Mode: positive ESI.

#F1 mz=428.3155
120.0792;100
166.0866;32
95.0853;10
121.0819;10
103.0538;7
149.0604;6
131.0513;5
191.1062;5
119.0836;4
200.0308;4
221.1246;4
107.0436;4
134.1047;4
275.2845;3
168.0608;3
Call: Ion formula C27H42NO3+; adduct and structure open. A better scan would help confirm this. RT 8.3 min.

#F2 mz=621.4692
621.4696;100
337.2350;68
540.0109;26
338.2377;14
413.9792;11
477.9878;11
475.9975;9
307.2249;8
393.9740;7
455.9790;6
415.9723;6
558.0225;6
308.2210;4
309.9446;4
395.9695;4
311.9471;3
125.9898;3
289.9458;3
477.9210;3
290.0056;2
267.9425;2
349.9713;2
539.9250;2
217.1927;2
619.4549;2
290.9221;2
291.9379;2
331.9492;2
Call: Ion formula probably C35H66NaO7+. A better scan would help confirm this. RT 8.4 min.

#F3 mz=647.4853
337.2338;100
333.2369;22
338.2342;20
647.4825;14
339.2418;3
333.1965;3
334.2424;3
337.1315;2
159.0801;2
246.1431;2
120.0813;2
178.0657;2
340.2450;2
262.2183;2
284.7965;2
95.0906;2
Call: Ion formula probably C37H68NaO7+. Another ion of the same compound would help confirm this. Confidence 0.76. RT 8.7 min.
Peaks: 337.2338 C18H34NaO4+

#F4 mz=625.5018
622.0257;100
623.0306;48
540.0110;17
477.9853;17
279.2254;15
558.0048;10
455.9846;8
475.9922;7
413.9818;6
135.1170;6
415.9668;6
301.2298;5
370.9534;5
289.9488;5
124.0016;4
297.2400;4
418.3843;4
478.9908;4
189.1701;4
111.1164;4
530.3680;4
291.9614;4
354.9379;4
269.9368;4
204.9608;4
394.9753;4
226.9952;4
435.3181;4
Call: Ion formula probably C37H69O7+. Another ion of the same compound would help confirm this. Some main peaks are unassigned, so the spectrum may be mixed. RT 8.8 min.

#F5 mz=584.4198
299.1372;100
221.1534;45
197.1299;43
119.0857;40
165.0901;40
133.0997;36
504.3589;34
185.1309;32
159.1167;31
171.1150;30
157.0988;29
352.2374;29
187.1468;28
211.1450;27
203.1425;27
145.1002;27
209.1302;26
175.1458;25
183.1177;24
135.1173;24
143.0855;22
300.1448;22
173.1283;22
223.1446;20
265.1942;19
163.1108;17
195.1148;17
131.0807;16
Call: Small ions: 159.1167 C12H15+, 145.1002 C11H13+, 143.0855 C11H11+, 131.0807 C5H11N2O2+, 119.0857 C9H11+. RT 9.2 min.

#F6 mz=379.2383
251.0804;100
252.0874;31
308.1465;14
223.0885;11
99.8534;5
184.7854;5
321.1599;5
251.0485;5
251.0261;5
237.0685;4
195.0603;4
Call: Likely formula C24H30N2O2 ([M+H]+, ion C24H31N2O2+). Likely class: Anthracenes. A better scan would help confirm this. Confidence 0.75. RT 9.2 min.
Peaks: 251.0804 C15H11N2O2+; 252.0874 C15H12N2O2+•; 321.1599 C20H21N2O2+ (loss of C4H10)
Possible structures for C24H30N2O2 [M+H]+ (probability): 1,4-bis(pentylamino)anthracene-9,10-dione, CCCCCNc1ccc(NCCCCC)c2c1C(=O)c1ccccc1C2=O (0.33); 1,5-bis(pentylamino)anthracene-9,10-dione, CCCCCNc1cccc2c1C(=O)c1cccc(NCCCCC)c1C2=O (0.04); not listed (0.63)

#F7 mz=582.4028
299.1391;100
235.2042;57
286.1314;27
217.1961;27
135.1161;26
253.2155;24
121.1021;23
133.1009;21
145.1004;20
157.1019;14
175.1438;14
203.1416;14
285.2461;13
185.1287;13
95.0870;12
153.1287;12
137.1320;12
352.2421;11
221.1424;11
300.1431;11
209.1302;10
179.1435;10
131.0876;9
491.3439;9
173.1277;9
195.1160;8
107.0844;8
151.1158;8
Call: Small ions: 145.1004 C11H13+, 137.1320 C10H17+, 135.1161 C10H15+, 133.1009 C10H13+, 107.0844 C8H11+. RT 9.3 min.

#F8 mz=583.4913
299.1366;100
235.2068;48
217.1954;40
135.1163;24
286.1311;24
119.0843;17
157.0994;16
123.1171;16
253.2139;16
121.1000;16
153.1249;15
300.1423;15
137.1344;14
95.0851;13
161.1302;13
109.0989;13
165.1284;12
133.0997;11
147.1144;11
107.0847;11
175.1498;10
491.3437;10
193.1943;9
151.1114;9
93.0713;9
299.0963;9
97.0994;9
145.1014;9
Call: Ion formula probably C35H67O6+. Another ion of the same compound would help confirm this. RT 9.4 min.

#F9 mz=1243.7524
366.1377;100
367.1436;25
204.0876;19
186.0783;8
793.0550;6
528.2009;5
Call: Ion formula probably C60H111N2O24+. A better scan would help confirm this. Confidence 0.69. RT 9.4 min.
Peaks: 366.1377 C14H24NO10+
Possible structures for C60H110N2O24 [M+H]+ (probability): GA1 t18:0/16:1, CCCCCCCCCC=CCCCCC(=O)NC(COC1OC(CO)C(OC2OC(CO)C(OC3OC(CO)C(O)C(OC4OC(CO)C(O)C(O)C4O)C3NC(C)=O)C(O)C2O)C(O)C1O)C(O)C(O)CCCCCCCCCCCCCC (0.11); Gb4Cer t18:0/16:1, CCCCCCC=CCCCCCCCC(=O)NC(COC1OC(CO)C(OC2OC(CO)C(OC3OC(CO)C(O)C(OC4OC(CO)C(O)C(O)C4NC(C)=O)C3O)C(O)C2O)C(O)C1O)C(O)C(O)CCCCCCCCCCCCCC (0.07); iGb4Cer t18:0/16:1, CCCCCCC=CCCCCCCCC(=O)NC(COC1OC(CO)C(OC2OC(CO)C(O)C(OC3OC(CO)C(O)C(OC4OC(CO)C(O)C(O)C4NC(C)=O)C3O)C2O)C(O)C1O)C(O)C(O)CCCCCCCCCCCCCC (0.03); not listed (0.79)

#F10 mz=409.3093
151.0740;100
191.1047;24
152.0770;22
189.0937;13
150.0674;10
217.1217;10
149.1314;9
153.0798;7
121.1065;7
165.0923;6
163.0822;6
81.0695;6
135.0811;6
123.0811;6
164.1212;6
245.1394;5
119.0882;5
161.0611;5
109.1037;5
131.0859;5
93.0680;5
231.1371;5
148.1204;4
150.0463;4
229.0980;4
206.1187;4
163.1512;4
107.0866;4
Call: Ion formula probably C28H41O2+. Likely class: Prenol lipids. Confidence 0.85. RT 9.6 min.
Peaks: 81.0695 C6H9+; 131.0859 C10H11+; 149.1314 C11H17+; 150.0674 C9H10O2+•; 151.0740 C9H11O2+; 217.1217 C14H17O2+; 231.1371 C15H19O2+

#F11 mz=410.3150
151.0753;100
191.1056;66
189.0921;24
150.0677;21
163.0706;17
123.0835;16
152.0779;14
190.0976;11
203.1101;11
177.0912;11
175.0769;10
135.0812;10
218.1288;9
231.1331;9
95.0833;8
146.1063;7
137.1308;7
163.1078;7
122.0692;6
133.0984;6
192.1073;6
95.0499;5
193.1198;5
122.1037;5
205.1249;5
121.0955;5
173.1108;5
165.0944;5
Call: Ion formula probably C28H41O2+. What was isolated is the M+1 isotope of that ion. Confidence 0.59. RT 9.6 min.

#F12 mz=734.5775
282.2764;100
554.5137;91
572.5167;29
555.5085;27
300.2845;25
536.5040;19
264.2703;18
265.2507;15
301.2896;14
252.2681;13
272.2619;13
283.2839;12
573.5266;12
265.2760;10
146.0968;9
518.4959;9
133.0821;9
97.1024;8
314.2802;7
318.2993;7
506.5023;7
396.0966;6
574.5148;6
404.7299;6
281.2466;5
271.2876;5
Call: Ion formula C40H80NO10+; adduct and structure open. A better scan would help confirm this. RT 9.9 min.

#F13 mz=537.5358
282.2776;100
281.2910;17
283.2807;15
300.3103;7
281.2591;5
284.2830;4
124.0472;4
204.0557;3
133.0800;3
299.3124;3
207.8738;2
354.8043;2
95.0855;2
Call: Likely formula C34H68N2O2 ([M+H]+, ion C34H69N2O2+). A better scan would help confirm this. Confidence 0.92. RT 10.1 min.
Peaks: 281.2591 C17H33N2O+; 282.2776 C18H36NO+
Possible structures for C34H68N2O2 [M+H]+ (probability): N-[2-(hexadecanoylamino)ethyl]hexadecanamide, CCCCCCCCCCCCCCCC(=O)NCCNC(=O)CCCCCCCCCCCCCCC (0.45); not listed (0.55)

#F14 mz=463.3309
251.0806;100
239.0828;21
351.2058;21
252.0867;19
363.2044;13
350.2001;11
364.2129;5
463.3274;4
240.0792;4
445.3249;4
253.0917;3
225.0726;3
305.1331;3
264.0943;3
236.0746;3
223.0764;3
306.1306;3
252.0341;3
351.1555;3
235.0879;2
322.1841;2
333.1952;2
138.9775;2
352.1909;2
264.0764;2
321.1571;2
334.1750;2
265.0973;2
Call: [M+H]+ of C30H42N2O2; a weak lead is 1,4-bis(octylamino)anthracene-9,10-dione, CCCCCCCCNc1ccc(NCCCCCCCC)c2c1C(=O)c1ccccc1C2=O or something close to it. Likely class: Anthracenes. A better scan would help confirm this. Confidence 0.52. RT 10.7 min.
Peaks: 251.0806 C15H11N2O2+; 351.2058 C22H27N2O2+; 363.2044 C23H27N2O2+; 463.3274 C30H43N2O2+ (precursor)
Possible structures for C30H42N2O2 [M+H]+ (probability): 1,4-bis(2-ethylhexylamino)anthracene-9,10-dione, CCCCC(CC)CNc1ccc(NCC(CC)CCCC)c2c1C(=O)c1ccccc1C2=O (0.30); 1,4-bis(octylamino)anthracene-9,10-dione, CCCCCCCCNc1ccc(NCCCCCCCC)c2c1C(=O)c1ccccc1C2=O (0.14); not listed (0.56)

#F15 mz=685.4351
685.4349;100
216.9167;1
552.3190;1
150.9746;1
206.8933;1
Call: Ion formula C42H63NaO4P+; adduct and structure open. Another ion of the same compound would help confirm this. RT 11.7 min.

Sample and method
Species: Mus musculus
Acquired on: maXis
Preparation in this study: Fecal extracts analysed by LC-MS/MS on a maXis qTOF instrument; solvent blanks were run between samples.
Time: week 2, t=0
Method: maXis qTOF, LC-MS/MS
Treatment: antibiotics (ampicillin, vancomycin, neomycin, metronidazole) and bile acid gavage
Material: feces
Data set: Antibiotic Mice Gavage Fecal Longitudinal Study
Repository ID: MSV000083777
